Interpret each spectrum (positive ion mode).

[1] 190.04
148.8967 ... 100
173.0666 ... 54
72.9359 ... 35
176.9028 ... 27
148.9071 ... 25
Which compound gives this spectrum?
Likely inorganic or metal-containing ion. This scan alone may not settle the call. Estimated probability 0.78. Retention 2.1 min.

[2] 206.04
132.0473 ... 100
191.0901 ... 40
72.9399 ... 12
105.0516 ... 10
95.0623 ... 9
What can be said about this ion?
Likely inorganic or metal-containing ion. This scan alone may not settle the call. Estimated probability 0.78. Retention 2.1 min.

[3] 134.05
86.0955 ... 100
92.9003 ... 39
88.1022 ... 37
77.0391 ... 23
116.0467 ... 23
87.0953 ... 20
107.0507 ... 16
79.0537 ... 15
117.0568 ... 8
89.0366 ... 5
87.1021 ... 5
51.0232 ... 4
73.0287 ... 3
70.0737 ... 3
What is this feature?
Likely inorganic or metal-containing ion. This scan alone may not settle the call. Estimated probability 0.78. Retention 2.1 min.

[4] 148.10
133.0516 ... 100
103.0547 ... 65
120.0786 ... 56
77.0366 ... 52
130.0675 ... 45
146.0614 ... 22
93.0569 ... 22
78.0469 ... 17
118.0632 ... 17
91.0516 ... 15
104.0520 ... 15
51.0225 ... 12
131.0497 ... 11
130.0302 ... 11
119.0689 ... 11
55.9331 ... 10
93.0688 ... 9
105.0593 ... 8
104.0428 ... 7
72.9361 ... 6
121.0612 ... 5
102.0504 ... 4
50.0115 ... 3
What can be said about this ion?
Likely inorganic or metal-containing ion. This scan alone may not settle the call. Estimated probability 0.78. Retention 2.1 min.

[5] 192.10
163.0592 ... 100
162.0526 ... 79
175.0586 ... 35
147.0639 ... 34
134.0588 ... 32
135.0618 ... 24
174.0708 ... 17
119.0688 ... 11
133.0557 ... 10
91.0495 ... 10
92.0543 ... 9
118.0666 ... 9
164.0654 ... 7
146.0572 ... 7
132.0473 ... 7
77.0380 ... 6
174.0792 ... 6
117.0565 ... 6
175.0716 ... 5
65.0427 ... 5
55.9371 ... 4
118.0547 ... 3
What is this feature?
Likely inorganic or metal-containing ion. This scan alone may not settle the call. Estimated probability 0.78. Retention 2.1 min.

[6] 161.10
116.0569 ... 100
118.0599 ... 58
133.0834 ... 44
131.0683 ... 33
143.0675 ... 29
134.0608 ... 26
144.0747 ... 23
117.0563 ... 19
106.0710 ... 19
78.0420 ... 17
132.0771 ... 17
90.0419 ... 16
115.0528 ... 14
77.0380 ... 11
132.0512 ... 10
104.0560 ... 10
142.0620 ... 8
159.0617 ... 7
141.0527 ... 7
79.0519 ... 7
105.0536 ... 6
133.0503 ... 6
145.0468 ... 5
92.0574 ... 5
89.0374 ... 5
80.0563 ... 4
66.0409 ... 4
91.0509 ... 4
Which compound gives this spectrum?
Likely inorganic or metal-containing ion. This scan alone may not settle the call. Estimated probability 0.78. Retention 2.1 min.

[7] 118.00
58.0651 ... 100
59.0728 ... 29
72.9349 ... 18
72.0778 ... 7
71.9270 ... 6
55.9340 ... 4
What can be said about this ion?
Likely inorganic or metal-containing ion. This scan alone may not settle the call. Estimated probability 0.78. Retention 2.1 min.

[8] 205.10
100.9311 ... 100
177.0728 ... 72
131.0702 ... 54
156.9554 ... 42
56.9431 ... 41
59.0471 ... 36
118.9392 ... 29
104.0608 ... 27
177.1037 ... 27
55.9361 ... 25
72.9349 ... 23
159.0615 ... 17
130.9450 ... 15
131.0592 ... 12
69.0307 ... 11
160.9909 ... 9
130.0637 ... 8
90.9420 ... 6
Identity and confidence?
Likely inorganic or metal-containing ion. This scan alone may not settle the call. Estimated probability 0.78. Retention 2.1 min.

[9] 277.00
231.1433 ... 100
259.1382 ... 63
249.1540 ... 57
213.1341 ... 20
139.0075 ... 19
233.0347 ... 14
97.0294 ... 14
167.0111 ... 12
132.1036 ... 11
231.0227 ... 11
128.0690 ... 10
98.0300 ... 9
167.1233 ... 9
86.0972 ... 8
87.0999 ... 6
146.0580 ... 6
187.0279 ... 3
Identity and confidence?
Likely inorganic or metal-containing ion. This scan alone may not settle the call. Estimated probability 0.78. Retention 2.1 min.

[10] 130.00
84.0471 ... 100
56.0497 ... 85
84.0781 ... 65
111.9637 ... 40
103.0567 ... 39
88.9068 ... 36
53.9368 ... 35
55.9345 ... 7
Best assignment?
Likely inorganic or metal-containing ion. This scan alone may not settle the call. Estimated probability 0.78. Retention 2.1 min.

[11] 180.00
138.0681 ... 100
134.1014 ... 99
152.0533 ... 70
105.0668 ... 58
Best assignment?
Likely inorganic or metal-containing ion. This scan alone may not settle the call. Estimated probability 0.78. Retention 2.1 min.

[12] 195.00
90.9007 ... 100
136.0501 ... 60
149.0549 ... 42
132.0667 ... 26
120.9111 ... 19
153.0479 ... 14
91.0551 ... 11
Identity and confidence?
Likely inorganic or metal-containing ion. This scan alone may not settle the call. Estimated probability 0.78. Retention 2.1 min.

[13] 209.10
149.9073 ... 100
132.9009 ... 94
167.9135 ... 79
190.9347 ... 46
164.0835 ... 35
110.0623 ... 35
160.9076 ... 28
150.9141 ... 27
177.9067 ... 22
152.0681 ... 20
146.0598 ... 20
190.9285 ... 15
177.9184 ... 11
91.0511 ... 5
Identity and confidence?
Likely inorganic or metal-containing ion. Estimated probability 0.80. Retention 2.1 min.

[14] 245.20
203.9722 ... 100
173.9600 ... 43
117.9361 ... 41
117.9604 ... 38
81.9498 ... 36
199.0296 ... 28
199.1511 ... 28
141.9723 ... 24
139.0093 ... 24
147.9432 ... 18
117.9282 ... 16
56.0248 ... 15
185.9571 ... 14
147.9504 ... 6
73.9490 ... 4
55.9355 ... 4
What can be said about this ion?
Likely inorganic or metal-containing ion. This scan alone may not settle the call. Estimated probability 0.78. Retention 2.1 min.

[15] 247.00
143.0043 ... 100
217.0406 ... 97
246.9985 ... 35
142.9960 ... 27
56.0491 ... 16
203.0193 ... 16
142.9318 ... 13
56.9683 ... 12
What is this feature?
Likely inorganic or metal-containing ion. This scan alone may not settle the call. Estimated probability 0.78. Retention 2.1 min.

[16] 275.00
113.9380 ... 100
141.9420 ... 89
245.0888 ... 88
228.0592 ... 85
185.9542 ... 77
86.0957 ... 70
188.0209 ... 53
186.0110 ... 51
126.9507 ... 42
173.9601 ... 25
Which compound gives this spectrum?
Likely inorganic or metal-containing ion. This scan alone may not settle the call. Estimated probability 0.78. Retention 2.1 min.

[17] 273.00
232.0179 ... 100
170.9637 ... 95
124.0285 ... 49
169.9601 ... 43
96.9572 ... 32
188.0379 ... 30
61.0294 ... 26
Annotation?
Likely inorganic or metal-containing ion. This scan alone may not settle the call. Estimated probability 0.78. Retention 2.1 min.

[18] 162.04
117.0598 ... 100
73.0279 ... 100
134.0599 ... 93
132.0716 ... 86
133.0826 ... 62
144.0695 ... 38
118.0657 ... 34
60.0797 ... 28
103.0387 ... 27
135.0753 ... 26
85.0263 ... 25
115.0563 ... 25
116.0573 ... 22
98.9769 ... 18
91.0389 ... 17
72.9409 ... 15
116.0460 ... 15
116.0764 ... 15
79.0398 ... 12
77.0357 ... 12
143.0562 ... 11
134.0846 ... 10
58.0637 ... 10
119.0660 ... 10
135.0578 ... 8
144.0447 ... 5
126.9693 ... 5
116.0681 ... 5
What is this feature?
Fragments with one fitting formula: 103.0387 C4H7O3+, 91.0389 C3H7O3+, 73.0279 C3H5O2+. Retention 2.1 min.

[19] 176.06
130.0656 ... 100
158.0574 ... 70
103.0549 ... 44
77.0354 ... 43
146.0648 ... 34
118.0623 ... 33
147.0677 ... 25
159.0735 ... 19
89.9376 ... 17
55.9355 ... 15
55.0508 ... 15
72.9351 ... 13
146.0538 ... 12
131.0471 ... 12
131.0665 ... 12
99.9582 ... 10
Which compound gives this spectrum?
Likely inorganic or metal-containing ion. This scan alone may not settle the call. Estimated probability 0.78. Retention 2.1 min.

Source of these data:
Species: Mus musculus
Acquired on: ABI Sciex 5600 TripleTOF
Study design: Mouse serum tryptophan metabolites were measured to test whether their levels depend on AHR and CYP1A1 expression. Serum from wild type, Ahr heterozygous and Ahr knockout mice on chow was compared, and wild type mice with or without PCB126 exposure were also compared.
Treatment: none (chow diet)
Genotype: wild type
Material: serum
Sample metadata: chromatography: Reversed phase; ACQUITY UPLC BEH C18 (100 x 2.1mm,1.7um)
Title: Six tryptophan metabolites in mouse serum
